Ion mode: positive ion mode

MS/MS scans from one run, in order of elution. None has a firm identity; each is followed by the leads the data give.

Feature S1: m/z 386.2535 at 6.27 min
207.102 999 <C12H15O3+>
177.127 451 <C12H17O+ (*Cc1cc(C)c(O)c(C(C)(C)C)c1)>
87.045 335 <C4H7O2+>
121.065 269 <C8H9O+>
263.164 212
313.164 200 <C16H25O6+ (*c1cc(CCC(=O)OCCOCCOCCO)cc(C)c1O)>
163.075 95 <C10H11O2+>
133.086 44 <C6H13O3+ (*CCOCCOCCO)>
89.060 29
219.138 25
Which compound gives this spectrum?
[M+NH4]+ of C20H32O6, probably Cc1cc(CCC(=O)OCCOCCOCCO)cc(C(C)(C)C)c1O. Likely class: Benzene and substituted derivatives. (p = 0.80).
Candidates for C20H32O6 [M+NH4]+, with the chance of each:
Cc1cc(CCC(=O)OCCOCCOCCO)cc(C(C)(C)C)c1O, p=0.80
none of these, p=0.20

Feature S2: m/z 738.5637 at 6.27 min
259.242 999 <C19H31+>
257.226 880 <C19H29+>
177.164 599 <C13H21+>
175.148 448 <C13H19+>
329.247 424 <C22H33O2+>
331.263 409 <C22H35O2+>
189.164 263 <C14H21+>
135.117 212 <C10H15+>
549.488 183 <C35H65O4+>
187.148 166 <C14H19+>
236.149 117 <C10H22NO5+>
109.102 106 <C8H13+>
81.070 92 <C6H9+>
149.132 91 <C11H17+>
95.086 90 <C7H11+>
133.101 78 <C10H13+>
123.117 77 <C9H15+>
161.132 72 <C12H17+>
What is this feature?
C46H76NO6+; most likely C46H72O6 as [M+NH4]+. No structure assigned. (p = 0.78).
Candidates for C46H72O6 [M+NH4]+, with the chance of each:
CC(C)C1=CC2=CCC3C(C)(C(=O)OCCOCCOCCOC(=O)C4(C)CCCC5(C)C6CCC(C(C)C)CC6=CCC45)CCCC3(C)C2CC1 (in silico), p=0.17
none of these, p=0.83

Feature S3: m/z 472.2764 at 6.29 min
103.039 999 <C4H7O3+>
155.143 907 <C10H19O+>
185.154 885 <C11H21O2+>
123.117 246 <C9H15+>
215.164 228 <C12H23O3+>
173.154 218 <C10H21O2+>
203.164 186 <C11H23O3+>
83.086 101 <C6H11+>
99.081 80 <C6H11O+>
81.071 76 <C6H9+>
111.118 47 <C8H15+>
125.133 45 <C9H17+>
153.128 44 <C10H17O+>
183.138 43 <C11H19O2+>
233.175 41 <C12H25O4+>
143.143 36
113.096 30
109.101 27
Which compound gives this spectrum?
C20H42NO11+; most likely C20H38O11 as [M+NH4]+. No structure assigned. (p = 0.86)

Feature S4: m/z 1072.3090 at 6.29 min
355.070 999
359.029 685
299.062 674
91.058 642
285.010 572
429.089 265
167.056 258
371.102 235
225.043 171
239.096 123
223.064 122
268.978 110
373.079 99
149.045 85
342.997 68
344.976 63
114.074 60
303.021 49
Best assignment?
Likely siloxane background ion. (p = 0.95)

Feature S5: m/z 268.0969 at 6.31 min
268.097 999 <C16H14NO3+ precursor>
212.107 117 <C14H14NO+ (loss of C2O2)>
184.112 44 <C13H14N+ (loss of C3O3)>
89.060 22
195.123 22
227.104 15
150.067 13
133.086 13
240.102 12 <C15H14NO2+ (loss of CO)>
87.045 8 <C4H7O2+>
145.050 7
148.087 6
223.118 6
200.094 6
186.077 6
103.076 5
Best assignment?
Ion formula C16H14NO3+; adduct and structure open. Likely class: Coumarins and derivatives. (p = 0.99).
Candidates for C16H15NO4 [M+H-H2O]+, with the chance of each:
Coumarin 343, O=C(O)c1cc2cc3c4c(c2oc1=O)CCCN4CCC3, p=0.30
none of these, p=0.70

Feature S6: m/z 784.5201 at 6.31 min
125.096 999 <C8H13O+>
149.096 545 <C10H13O+>
107.086 444 <C8H11+>
657.437 385 <C39H61O8+>
639.427 325 <C39H59O7+>
153.091 320 <C9H13O2+>
717.457 313 <C41H65O10+ (loss of CH9NO2)>
247.169 278 <C16H23O2+>
171.102 257 <C9H15O3+>
699.448 239 <C41H63O9+ (loss of CH11NO3)>
503.336 230 <C30H47O6+>
123.081 221 <C8H11O+>
784.517 217 <C42H74NO12+ precursor>
449.290 213 <C26H41O6+>
331.227 157 <C21H31O3+>
621.414 155 <C39H57O6+>
207.138 146 <C13H19O2+>
109.065 143 <C7H9O+>
Best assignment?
Tentatively COC1CC(CC2CCC(C)C(C(C)C(=O)O)O2)OC2(OC(C)(C3CCC(C)(C4OC(C5OC(O)(COC(C)=O)C(C)CC5C)CC4C)O3)CC2C)C1C or a related isomer (C42H70O12, [M+NH4]+). (p = 0.52).
Candidates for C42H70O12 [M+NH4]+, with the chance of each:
COC1CC(CC2CCC(C)C(C(C)C(=O)O)O2)OC2(OC(C)(C3CCC(C)(C4OC(C5OC(O)(COC(C)=O)C(C)CC5C)CC4C)O3)CC2C)C1C, p=0.39
none of these, p=0.61

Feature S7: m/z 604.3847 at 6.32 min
177.127 999 <C12H17O+ (*Cc1cc(C)c(O)c(C(C)(C)C)c1)>
263.164 645 <C16H23O3+ (*CCOC(=O)CCc1cc(C)c(O)c(C(C)(C)C)c1)>
207.102 614 <C12H15O3+>
87.045 343 <C4H7O2+>
121.065 164 <C8H9O+>
163.075 125 <C10H11O2+>
219.138 77 <C14H19O2+ (*C(=O)CCc1cc(C)c(O)c(C(C)(C)C)c1)>
475.232 31
161.096 15
Annotation?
[M+NH4]+ of C34H50O8, probably Cc1cc(CCC(=O)OCCOCCOCCOC(=O)CCc2cc(C)c(O)c(C(C)(C)C)c2)cc(C(C)(C)C)c1O. Likely class: Benzene and substituted derivatives. (p = 0.85).
Candidates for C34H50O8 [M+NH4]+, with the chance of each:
Cc1cc(CCC(=O)OCCOCCOCCOC(=O)CCc2cc(C)c(O)c(C(C)(C)C)c2)cc(C(C)(C)C)c1O, p=0.85
none of these, p=0.15

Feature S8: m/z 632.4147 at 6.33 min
269.247 999 <C17H33O2+>
297.279 437 <C19H37O2+>
283.263 295 <C18H35O2+>
207.102 290 <C12H15O3+>
632.416 290 <C36H58NO8+ precursor>
177.128 288 <C12H17O+>
263.164 281 <C16H23O3+>
87.045 147 <C4H7O2+>
126.022 131
255.232 129 <C16H31O2+>
191.107 88 <C12H15O2+>
95.086 77 <C7H11+>
121.065 63 <C8H9O+>
277.144 62 <C16H21O4+>
376.251 62 <C22H34NO4+>
83.086 52 <C6H11+>
123.081 47 <C8H11O+>
217.122 43
Identity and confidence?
Best ion formula, uncertain: C36H58NO8+. This scan alone may not settle the call. (p = 0.73).
Candidates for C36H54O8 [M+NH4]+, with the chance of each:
Cc1cc(CCC(=O)OCCOCCCCOCCOC(=O)CCc2cc(C)c(O)c(C(C)(C)C)c2)cc(C(C)(C)C)c1O (in silico), p=0.10
none of these, p=0.90
